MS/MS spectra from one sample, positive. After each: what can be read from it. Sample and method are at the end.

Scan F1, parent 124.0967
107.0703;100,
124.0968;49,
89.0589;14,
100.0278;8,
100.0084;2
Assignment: Ion formula probably C4H14NO3+. Confidence 0.63. Retention time: 0.8 min.
Peak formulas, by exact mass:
  89.0589: C4H9O2+ loss of H2O + NH3
  107.0703: C4H11O3+ loss of NH3
  124.0968: precursor
Possible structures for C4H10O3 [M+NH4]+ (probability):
  Diethylene glycol, OCCOCCO (13%)
  not listed (87%)

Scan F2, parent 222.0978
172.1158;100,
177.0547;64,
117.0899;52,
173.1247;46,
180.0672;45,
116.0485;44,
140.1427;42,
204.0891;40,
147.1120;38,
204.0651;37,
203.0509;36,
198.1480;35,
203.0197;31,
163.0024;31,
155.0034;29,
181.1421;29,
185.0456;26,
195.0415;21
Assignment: Precursor loses H2O to 204.0891. Retention time: 0.8 min.

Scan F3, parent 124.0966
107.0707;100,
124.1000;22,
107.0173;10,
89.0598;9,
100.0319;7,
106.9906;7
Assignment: Ion formula probably C4H14NO3+. Confidence 0.63. Retention time: 0.8 min.
Peak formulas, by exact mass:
  89.0598: C4H9O2+ loss of H2O + NH3
  107.0707: C4H11O3+ loss of NH3
Possible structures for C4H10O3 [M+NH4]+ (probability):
  Diethylene glycol, OCCOCCO (13%)
  not listed (87%)

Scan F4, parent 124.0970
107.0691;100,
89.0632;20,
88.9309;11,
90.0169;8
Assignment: Ion formula probably C4H14NO3+. Confidence 0.89. Retention time: 0.9 min.
Peak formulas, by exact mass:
  107.0691: C4H11O3+ loss of NH3
Possible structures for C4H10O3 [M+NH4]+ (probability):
  Diethylene glycol, OCCOCCO (25%)
  not listed (75%)

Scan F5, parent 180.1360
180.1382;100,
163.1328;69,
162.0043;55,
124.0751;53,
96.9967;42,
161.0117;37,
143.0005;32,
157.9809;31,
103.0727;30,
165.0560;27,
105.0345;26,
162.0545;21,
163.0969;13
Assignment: Ion formula probably C9H19NNaO+. This ion alone may not settle the call. Retention time: 0.9 min.

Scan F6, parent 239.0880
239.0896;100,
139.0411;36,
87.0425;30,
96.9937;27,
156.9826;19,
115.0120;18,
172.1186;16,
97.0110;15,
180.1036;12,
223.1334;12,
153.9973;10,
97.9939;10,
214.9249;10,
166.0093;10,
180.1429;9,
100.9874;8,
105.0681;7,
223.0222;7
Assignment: Ion formula probably C10H16NaO5+. This ion alone may not settle the call. Retention time: 0.9 min.

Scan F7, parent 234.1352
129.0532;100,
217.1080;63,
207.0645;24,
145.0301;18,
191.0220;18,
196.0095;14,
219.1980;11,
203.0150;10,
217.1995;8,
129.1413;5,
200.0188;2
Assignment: Ion formula probably C10H20NO5+. A better scan would help confirm this. Confidence 0.80. Retention time: 0.9 min.
Peak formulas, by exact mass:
  129.0532: C6H9O3+ loss of C4H11NO2
  217.1080: C10H17O5+ loss of NH3

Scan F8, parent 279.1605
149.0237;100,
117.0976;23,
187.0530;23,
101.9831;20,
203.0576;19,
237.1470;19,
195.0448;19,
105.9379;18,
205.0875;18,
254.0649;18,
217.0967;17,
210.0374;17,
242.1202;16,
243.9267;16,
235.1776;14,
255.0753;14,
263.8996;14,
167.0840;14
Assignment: Ion formula probably C16H23O4+. Much of the strong signal is not assigned to this ion. Retention time: 0.9 min.

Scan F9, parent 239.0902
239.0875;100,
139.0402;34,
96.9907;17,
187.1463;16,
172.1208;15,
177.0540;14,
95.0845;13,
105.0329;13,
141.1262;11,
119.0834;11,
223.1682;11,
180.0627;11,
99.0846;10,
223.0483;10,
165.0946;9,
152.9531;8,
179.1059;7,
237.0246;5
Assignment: Ion formula probably C10H16NaO5+. This ion alone may not settle the call. Retention time: 0.9 min.

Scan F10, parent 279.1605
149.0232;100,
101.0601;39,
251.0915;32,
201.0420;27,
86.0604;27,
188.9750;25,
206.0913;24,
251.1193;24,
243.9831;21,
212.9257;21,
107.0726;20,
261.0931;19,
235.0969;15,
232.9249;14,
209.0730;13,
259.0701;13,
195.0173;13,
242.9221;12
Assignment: Ion formula C16H23O4+; adduct and structure open. A better scan would help confirm this. Much of the strong signal is not assigned to this ion. Retention time: 0.9 min.

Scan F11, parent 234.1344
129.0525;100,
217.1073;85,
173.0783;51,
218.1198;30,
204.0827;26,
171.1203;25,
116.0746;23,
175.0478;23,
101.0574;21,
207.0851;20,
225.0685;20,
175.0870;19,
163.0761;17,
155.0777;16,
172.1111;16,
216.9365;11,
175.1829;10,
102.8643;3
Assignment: Ion formula probably C10H20NO5+. Much of the strong signal is not assigned to this ion. Retention time: 1.0 min.

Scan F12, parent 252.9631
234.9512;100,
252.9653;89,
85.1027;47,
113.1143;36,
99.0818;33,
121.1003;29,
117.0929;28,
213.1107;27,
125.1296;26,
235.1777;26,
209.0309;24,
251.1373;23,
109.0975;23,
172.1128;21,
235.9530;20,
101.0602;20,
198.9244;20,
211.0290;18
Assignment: Reads as inorganic or metal-containing ion. A better scan would help confirm this. Confidence 0.78. Retention time: 1.0 min.

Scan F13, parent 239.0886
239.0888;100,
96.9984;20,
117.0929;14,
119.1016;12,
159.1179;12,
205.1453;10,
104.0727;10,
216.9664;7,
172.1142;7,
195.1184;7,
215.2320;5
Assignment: Ion formula probably C10H16NaO5+. This ion alone may not settle the call. Retention time: 1.0 min.

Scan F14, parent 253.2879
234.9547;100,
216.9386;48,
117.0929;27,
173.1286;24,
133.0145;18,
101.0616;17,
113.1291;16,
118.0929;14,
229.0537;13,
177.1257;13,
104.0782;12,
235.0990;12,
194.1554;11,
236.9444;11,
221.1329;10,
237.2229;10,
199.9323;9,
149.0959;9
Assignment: No confident match or formula. Retention time: 1.1 min.

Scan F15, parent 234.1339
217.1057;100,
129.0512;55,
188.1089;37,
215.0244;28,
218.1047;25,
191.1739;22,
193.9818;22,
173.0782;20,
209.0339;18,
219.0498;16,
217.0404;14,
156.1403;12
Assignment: Ion formula probably C10H20NO5+. Much of the strong signal is not assigned to this ion. Retention time: 1.1 min.

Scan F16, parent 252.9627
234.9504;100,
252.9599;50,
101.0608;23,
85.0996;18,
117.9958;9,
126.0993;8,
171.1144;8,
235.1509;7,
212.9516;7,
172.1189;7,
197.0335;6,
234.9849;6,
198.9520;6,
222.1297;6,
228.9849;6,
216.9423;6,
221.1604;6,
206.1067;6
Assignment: Reads as inorganic or metal-containing ion. A better scan would help confirm this. Confidence 0.78. Retention time: 1.2 min.

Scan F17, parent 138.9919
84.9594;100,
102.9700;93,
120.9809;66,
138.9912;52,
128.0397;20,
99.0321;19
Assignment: Probably not a sample metabolite as such: calcium adduct ion, CaCH7O5+. Confidence 0.79. Retention time: 1.2 min.

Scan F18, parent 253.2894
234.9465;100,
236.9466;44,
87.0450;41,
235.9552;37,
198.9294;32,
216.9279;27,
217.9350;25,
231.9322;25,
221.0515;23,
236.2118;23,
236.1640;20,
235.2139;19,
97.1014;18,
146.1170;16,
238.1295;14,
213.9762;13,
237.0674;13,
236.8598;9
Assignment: By mass alone: 97.1014 C7H13+. Retention time: 1.2 min.

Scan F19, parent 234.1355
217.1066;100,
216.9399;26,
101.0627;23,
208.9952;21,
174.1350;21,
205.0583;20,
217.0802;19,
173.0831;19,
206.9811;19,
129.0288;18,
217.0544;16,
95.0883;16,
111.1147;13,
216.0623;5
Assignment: No confident match or formula. Retention time: 1.2 min.

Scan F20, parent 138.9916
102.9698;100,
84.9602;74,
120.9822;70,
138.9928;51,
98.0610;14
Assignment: Probably not a sample metabolite as such: calcium adduct ion, CaCH7O5+. Confidence 0.79. Retention time: 1.3 min.

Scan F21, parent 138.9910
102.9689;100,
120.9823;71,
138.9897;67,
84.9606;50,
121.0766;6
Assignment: Probably not a sample metabolite as such: calcium adduct ion, CaCH7O5+. Confidence 0.79. Retention time: 1.3 min.

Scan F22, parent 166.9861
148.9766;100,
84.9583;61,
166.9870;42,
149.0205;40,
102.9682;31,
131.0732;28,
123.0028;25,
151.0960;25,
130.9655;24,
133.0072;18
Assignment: Precursor loses H2O to 148.9766, 2 H2O to 130.9655. Retention time: 1.3 min.

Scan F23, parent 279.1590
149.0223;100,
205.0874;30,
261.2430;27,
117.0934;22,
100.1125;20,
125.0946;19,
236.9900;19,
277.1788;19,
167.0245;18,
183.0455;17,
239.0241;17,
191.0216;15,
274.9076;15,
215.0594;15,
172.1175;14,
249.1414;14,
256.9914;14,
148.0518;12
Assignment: Likely formula C16H22O4 ([M+H]+, ion C16H23O4+). Much of the strong signal is not assigned to this ion. Retention time: 1.3 min.

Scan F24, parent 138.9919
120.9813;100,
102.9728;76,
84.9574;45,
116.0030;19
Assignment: Probably not a sample metabolite as such: calcium adduct ion, CaCH7O5+. Confidence 0.79. Retention time: 1.3 min.

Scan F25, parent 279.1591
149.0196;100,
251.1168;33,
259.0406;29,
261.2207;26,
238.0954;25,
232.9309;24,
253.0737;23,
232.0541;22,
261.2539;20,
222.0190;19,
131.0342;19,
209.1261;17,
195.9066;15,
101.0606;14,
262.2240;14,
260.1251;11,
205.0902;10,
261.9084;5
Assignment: Ion formula C16H23O4+; adduct and structure open. A better scan would help confirm this. Much of the strong signal is not assigned to this ion. Retention time: 1.5 min.

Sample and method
Mass spectrometer: maXis
Sample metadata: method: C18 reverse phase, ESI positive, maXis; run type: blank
Project: Shiseido skin samples
